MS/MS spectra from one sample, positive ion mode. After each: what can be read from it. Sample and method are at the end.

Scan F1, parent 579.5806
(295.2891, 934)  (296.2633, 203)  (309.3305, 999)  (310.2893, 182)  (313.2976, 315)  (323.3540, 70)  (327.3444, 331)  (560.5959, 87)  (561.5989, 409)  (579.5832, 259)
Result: The ion is C37H75N2O2+. This scan alone may not settle the call. tR 23.8 min.

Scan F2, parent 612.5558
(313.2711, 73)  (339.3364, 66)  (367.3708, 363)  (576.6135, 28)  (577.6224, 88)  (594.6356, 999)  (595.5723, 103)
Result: Likely inorganic or metal-containing ion. This scan alone may not settle the call. tR 23.6 min.

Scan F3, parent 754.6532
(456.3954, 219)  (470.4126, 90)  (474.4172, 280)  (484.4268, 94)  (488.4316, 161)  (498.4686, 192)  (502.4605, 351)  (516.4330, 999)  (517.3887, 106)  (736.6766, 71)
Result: The ion is C45H88NO7+. This scan alone may not settle the call. tR 23.3 min.

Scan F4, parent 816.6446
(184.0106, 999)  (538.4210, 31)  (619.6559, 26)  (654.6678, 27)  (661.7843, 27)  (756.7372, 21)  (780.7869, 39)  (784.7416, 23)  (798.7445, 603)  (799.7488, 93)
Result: Best ion formula, uncertain: C46H91NO8P+. This scan alone may not settle the call. tR 23.6 min.

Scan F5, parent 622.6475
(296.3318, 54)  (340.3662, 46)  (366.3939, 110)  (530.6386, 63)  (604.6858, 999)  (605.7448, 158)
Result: Likely inorganic or metal-containing ion. This scan alone may not settle the call. tR 23.8 min.

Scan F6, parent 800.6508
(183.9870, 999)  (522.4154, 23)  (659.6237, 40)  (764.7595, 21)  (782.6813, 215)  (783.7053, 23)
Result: Best ion formula, uncertain: C46H91NO7P+. tR 23.7 min.

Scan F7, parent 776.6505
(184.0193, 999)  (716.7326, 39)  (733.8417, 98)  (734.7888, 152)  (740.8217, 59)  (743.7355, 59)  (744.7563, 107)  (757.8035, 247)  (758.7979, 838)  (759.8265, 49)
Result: Best ion formula, uncertain: C44H91NO7P+. This scan alone may not settle the call. Much of the strong signal is not assigned to this ion. tR 23.8 min.

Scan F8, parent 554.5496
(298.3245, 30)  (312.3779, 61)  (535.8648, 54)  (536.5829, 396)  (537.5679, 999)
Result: Best ion formula, uncertain: C35H72NO3+. Another ion of the same compound would help confirm this. Much of the strong signal is not assigned to this ion. tR 23.7 min.

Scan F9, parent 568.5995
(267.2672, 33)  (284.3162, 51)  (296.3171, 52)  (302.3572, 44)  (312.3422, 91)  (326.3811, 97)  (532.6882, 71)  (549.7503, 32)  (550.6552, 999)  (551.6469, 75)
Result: Likely inorganic or metal-containing ion. This scan alone may not settle the call. tR 23.4 min.

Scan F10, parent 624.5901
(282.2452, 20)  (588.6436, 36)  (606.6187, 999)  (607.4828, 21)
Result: The ion is C39H78NO4+. This scan alone may not settle the call. Much of the strong signal is not assigned to this ion. tR 23.3 min.

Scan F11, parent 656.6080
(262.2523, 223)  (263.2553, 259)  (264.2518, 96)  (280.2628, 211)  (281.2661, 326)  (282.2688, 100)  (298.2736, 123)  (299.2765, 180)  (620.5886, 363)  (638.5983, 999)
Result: Best ion formula, uncertain: C40H80NO5+. The selected precursor is its M+2 isotope peak. tR 23.5 min.

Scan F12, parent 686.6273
(252.2683, 165)(C17H34N+)  (264.2679, 428)(C18H34N+)  (265.2520, 207)(C18H33O+)  (268.2632, 82)(C17H34NO+)  (282.2786, 999)(C18H36NO+)  (300.2891, 337)(C18H38NO2+)  (340.2837, 69)(C20H38NO3+)  (632.5965, 255)(C41H78NO3+ (3 H2O lost))  (650.6074, 435)(C41H80NO4+ (2 H2O lost))  (668.6176, 539)(C41H82NO5+ (H2O lost))
Result: Tentatively the lipid Cer 41:0;O5 (C41H83NO6, [M+H]+). tR 23.7 min.

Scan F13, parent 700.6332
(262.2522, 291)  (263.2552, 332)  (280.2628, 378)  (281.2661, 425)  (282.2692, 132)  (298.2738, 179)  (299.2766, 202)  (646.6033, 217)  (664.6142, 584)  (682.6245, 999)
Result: Best ion formula, uncertain: C42H84NO6+. The selected precursor is its M+2 isotope peak. tR 23.6 min.

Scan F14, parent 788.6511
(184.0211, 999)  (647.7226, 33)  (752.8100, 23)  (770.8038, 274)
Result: Best ion formula, uncertain: C45H91NO7P+. This scan alone may not settle the call. Much of the strong signal is not assigned to this ion. tR 23.5 min.

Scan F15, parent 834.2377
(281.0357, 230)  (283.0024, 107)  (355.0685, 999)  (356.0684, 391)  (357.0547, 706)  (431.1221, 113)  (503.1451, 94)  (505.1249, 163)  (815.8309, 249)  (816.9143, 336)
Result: Likely siloxane background ion. This scan alone may not settle the call. tR 23.8 min.

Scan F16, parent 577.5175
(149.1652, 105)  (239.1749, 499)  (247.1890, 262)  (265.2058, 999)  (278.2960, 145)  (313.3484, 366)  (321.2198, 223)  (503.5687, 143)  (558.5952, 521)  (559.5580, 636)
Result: Best ion formula, uncertain: C37H69O4+. This scan alone may not settle the call. tR 23.6 min.

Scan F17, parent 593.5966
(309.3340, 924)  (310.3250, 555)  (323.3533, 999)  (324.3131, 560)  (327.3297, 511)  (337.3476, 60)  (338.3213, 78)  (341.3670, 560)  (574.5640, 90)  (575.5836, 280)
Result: Best ion formula, uncertain: C38H77N2O2+. tR 23.7 min.

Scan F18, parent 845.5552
(184.0730, 52)  (522.2621, 61)(C34H36NO4+)  (523.2689, 470)(C32H35N4O3+)  (537.2482, 139)(C32H33N4O4+)  (539.2642, 330)(C32H35N4O4+)  (549.2480, 456)(C33H33N4O4+)  (566.2502, 239)(C33H34N4O5+•)  (567.2589, 999)(C33H35N4O5+)  (827.5453, 266)(C53H71N4O4+ (H2O lost))  (845.5530, 346)(C53H73N4O5+ (precursor))
Result: C53H73N4O5+; most likely C53H72N4O5 as [M+H]+. No structure assigned. Class: Tetrapyrroles and derivatives. tR 23.5 min.

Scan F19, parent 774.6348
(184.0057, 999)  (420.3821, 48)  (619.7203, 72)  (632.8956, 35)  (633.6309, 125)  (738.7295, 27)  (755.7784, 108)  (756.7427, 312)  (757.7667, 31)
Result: Best ion formula, uncertain: C44H89NO7P+. This scan alone may not settle the call. tR 23.3 min.

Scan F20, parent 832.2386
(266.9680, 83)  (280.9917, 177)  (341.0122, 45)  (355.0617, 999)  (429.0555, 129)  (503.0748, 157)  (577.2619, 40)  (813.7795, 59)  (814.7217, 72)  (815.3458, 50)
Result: Likely siloxane background ion. This scan alone may not settle the call. tR 23.8 min.

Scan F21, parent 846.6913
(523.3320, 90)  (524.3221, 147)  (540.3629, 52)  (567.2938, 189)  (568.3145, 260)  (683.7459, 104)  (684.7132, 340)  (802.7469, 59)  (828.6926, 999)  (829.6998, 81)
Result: Best ion formula, uncertain: C48H97NO8P+. tR 23.7 min.

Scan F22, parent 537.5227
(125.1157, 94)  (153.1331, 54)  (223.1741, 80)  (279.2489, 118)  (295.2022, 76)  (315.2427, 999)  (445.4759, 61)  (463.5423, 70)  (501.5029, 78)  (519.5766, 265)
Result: Best ion formula, uncertain: C35H69O3+. This scan alone may not settle the call. tR 23.7 min.

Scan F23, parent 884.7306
(119.0853, 154)(C9H11+)  (129.0695, 299)(C10H9+)  (149.0957, 209)(C10H13O+)  (157.1005, 161)(C12H13+)  (161.1324, 162)(C12H17+)  (171.1164, 231)(C13H15+)  (175.1478, 146)(C13H19+)  (241.1946, 209)(C18H25+)  (259.2049, 999)(C18H27O+)  (607.2538, 210)
Result: Best ion formula, uncertain: C55H98NO7+. tR 23.9 min.

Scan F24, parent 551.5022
(95.0850, 333)(C7H11+)  (97.1007, 126)(C7H13+)  (109.1008, 264)(C8H13+)  (111.1164, 52)(C8H15+)  (123.1165, 160)(C9H15+)  (137.1323, 82)(C10H17+)  (151.1477, 43)(C11H19+)  (221.2259, 42)(C16H29+)  (239.2365, 212)(C16H31O+)  (551.5027, 999)(C35H67O4+ (precursor))
Result: The ion is C35H67O4+. tR 23.5 min.

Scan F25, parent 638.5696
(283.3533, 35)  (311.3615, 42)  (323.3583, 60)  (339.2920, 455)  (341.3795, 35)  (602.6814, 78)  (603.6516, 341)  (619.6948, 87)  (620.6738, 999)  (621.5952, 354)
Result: Best ion formula, uncertain: C39H76NO5+. Much of the strong signal is not assigned to this ion. tR 23.6 min.

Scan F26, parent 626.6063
(264.2678, 323)(C18H34N+)  (265.2519, 108)(C18H33O+)  (268.2630, 48)(C17H34NO+)  (282.2784, 500)(C18H36NO+)  (286.2732, 56)(C17H36NO2+)  (300.2889, 516)(C18H38NO2+)  (318.2993, 190)(C18H40NO3+)  (326.3410, 144)(C21H44NO+)  (590.5856, 205)(C39H76NO2+ (2 H2O lost))  (608.5967, 999)(C39H78NO3+ (H2O lost))
Result: Tentatively the lipid Cer 39:0;O3 (C39H79NO4, [M+H]+). tR 23.7 min.

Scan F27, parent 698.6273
(95.0850, 133)(C7H11+)  (245.2262, 173)(C18H29+)  (250.2526, 113)(C17H32N+)  (262.2524, 898)(C18H32N+)  (263.2366, 226)(C18H31O+)  (280.2628, 999)(C18H34NO+)  (298.2736, 473)(C18H36NO2+)  (644.5960, 299)(C42H78NO3+ (3 H2O lost))  (662.6072, 622)(C42H80NO4+ (2 H2O lost))  (680.6172, 910)(C42H82NO5+ (H2O lost))
Result: C42H84NO6+; most likely C42H83NO6 as [M+H]+. No structure assigned. tR 23.7 min.

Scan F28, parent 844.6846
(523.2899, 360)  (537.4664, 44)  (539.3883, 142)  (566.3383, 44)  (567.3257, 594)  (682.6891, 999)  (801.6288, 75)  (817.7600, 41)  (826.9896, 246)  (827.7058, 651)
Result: The ion is C48H94NO10+. This scan alone may not settle the call. Much of the strong signal is not assigned to this ion. tR 23.6 min.

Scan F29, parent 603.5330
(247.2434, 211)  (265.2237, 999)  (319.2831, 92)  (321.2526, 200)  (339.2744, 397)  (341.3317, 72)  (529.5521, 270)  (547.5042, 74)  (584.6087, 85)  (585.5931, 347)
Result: The ion is C39H71O4+. This scan alone may not settle the call. Much of the strong signal is not assigned to this ion. tR 23.6 min.

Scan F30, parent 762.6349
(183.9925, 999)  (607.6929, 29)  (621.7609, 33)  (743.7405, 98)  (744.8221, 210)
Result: Best ion formula, uncertain: C43H89NO7P+. This scan alone may not settle the call. tR 23.4 min.

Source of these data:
Source given for the study: soil microbial community
MS platform: LTQ Orbitrap Velos Pro
Sample metadata: method: LC-MS/MS positive mode, reversed-phase lipidomics; time: 180 min after wet-up; material: arid grassland soil; treatment: rewetting with water to 19% gravimetric water
Title: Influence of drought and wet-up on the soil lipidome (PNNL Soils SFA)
